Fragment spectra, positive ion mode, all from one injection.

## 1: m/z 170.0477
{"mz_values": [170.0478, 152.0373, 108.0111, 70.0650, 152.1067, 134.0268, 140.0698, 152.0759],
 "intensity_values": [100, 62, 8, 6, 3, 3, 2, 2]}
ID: Tentatively 2-(2-hydroxyethylamino)ethanesulfonic acid, O=S(=O)(O)CCNCCO (C4H11NO4S, [M+H]+). Class: Organic sulfonic acids and derivatives. tR 141 s.
Possible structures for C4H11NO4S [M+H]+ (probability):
- 2-(2-hydroxyethylamino)ethanesulfonic acid, O=S(=O)(O)CCNCCO: 0.58
- something else: 0.42
Annotated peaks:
- m/z 70.0650 C4H8N+ loss of H4O4S
- m/z 108.0111 C2H6NO2S+ loss of C2H6O2
- m/z 134.0268 C4H8NO2S+ loss of 2 H2O
- m/z 152.0373 C4H10NO3S+ loss of H2O
- m/z 170.0478 C4H12NO4S+ (precursor)

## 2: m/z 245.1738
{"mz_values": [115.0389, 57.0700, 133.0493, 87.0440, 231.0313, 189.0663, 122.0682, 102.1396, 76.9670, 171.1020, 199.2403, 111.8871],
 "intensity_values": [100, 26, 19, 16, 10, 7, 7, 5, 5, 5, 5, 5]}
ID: Likely formula C13H24O4 ([M+H]+, ion C13H25O4+). Class: Fatty Acyls. tR 143 s.
Annotated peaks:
- m/z 57.0700 C4H9+ loss of C9H16O4
- m/z 87.0440 C4H7O2+ loss of C9H18O2
- m/z 115.0389 C5H7O3+ loss of C8H18O
- m/z 133.0493 C5H9O4+ loss of C8H16
- m/z 171.1020 C9H15O3+ loss of C4H10O

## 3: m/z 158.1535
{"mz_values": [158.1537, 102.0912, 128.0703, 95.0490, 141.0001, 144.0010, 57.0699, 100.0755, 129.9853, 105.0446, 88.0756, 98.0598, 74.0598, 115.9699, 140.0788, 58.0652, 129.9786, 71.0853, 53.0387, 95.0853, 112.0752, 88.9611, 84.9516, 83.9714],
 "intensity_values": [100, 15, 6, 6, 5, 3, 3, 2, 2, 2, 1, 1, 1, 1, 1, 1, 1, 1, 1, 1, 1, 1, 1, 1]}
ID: Ion formula probably C9H20NO+. tR 142 s.

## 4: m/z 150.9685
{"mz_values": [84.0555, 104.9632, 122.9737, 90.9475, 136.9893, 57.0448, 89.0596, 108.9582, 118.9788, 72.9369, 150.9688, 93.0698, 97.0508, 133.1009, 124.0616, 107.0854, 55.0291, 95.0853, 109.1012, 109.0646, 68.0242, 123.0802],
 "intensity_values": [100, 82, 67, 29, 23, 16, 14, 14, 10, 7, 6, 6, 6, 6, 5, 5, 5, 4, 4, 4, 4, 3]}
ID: Reads as iron adduct ion (FeC2H7O4+). tR 146 s.

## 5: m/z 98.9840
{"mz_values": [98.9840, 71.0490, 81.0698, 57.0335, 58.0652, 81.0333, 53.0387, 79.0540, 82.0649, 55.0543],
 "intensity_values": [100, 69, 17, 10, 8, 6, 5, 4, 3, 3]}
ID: No formula scored well. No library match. tR 142 s.

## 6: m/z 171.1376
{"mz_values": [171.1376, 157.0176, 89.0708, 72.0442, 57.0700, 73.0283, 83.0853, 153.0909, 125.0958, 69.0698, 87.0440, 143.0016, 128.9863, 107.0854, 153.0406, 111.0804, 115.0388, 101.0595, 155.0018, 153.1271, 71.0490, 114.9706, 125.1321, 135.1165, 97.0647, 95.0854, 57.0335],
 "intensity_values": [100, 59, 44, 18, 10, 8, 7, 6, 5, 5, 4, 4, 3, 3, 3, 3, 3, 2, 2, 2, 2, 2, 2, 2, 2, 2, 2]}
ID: Likely formula C10H18O2 ([M+H]+, ion C10H19O2+). tR 142 s.

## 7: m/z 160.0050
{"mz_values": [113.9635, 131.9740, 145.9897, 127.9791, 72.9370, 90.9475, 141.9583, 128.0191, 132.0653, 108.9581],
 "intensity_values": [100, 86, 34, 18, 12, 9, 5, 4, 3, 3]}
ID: Likely inorganic or metal-containing ion. tR 148 s.

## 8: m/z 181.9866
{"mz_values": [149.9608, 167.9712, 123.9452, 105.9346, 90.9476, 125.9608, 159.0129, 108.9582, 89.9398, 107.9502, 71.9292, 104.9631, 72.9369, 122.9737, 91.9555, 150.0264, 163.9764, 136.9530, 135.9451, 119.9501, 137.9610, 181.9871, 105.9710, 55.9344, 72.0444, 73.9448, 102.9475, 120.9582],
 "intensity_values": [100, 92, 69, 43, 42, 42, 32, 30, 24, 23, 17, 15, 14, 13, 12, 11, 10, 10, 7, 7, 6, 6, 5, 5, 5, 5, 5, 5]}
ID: Likely inorganic or metal-containing ion. tR 141 s.

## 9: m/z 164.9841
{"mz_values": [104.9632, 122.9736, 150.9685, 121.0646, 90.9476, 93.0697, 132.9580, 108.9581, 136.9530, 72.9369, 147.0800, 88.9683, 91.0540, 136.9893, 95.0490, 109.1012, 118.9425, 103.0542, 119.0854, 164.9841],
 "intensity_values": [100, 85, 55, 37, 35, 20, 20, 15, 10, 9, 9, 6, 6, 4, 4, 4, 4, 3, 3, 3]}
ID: Reads as iron adduct ion (FeC3H9O4+). tR 139 s.

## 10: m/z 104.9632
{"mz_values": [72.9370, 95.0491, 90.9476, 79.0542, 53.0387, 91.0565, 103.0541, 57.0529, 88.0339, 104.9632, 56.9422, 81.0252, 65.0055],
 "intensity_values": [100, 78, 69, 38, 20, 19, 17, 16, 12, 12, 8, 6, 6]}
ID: Reads as iron adduct ion (FeCH5O2+). tR 144 s.

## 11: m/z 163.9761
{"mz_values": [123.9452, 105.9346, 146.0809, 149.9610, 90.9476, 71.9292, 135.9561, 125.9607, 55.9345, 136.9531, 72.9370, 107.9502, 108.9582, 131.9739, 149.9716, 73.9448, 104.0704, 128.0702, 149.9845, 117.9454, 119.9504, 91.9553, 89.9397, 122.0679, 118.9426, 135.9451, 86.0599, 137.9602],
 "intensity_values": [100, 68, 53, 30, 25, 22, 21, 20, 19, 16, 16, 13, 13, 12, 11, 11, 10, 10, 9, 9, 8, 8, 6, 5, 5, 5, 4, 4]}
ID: Likely inorganic or metal-containing ion. tR 143 s.

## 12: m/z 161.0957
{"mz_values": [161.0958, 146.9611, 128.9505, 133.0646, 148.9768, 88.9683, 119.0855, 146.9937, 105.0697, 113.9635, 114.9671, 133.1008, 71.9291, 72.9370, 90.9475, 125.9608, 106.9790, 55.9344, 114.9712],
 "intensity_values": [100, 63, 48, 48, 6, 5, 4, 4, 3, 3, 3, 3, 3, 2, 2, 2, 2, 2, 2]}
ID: Ion formula probably C11H13O+. tR 147 s.

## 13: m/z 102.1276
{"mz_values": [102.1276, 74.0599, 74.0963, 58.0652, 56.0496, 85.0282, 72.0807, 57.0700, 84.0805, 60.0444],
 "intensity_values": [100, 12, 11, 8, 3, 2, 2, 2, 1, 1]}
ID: Ion formula C6H16N+; adduct and structure open. Class: Organonitrogen compounds. tR 151 s.
Annotated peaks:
- m/z 57.0700 C4H9+ loss of C2H7N
- m/z 58.0652 C3H8N+ loss of C3H8
- m/z 72.0807 C4H10N+ loss of C2H6
- m/z 74.0963 C4H12N+ loss of C2H4
- m/z 102.1276 C6H16N+ (precursor)

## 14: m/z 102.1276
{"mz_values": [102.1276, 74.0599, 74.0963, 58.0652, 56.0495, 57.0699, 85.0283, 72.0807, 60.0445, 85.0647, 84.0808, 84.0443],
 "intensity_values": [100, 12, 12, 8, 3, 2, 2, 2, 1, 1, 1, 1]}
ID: Ion formula C6H16N+; adduct and structure open. Class: Organonitrogen compounds. tR 139 s.
Annotated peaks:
- m/z 57.0699 C4H9+ loss of C2H7N
- m/z 58.0652 C3H8N+ loss of C3H8
- m/z 72.0807 C4H10N+ loss of C2H6
- m/z 74.0963 C4H12N+ loss of C2H4
- m/z 102.1276 C6H16N+ (precursor)

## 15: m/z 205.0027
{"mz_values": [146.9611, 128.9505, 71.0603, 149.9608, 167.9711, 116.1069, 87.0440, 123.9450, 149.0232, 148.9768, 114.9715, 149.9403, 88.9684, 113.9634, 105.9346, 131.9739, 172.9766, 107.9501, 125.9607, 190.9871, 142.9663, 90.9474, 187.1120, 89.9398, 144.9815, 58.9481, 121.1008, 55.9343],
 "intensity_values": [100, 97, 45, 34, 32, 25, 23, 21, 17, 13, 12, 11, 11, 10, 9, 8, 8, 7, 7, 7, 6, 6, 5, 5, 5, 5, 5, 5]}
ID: Likely inorganic or metal-containing ion. tR 149 s.

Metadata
Mass spectrometer: Q Exactive HF
Setting: river, Luxembourg monitoring
Material: river surface water
Extract: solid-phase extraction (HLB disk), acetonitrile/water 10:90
Method: LC-HRMS Q Exactive HF, positive mode
Data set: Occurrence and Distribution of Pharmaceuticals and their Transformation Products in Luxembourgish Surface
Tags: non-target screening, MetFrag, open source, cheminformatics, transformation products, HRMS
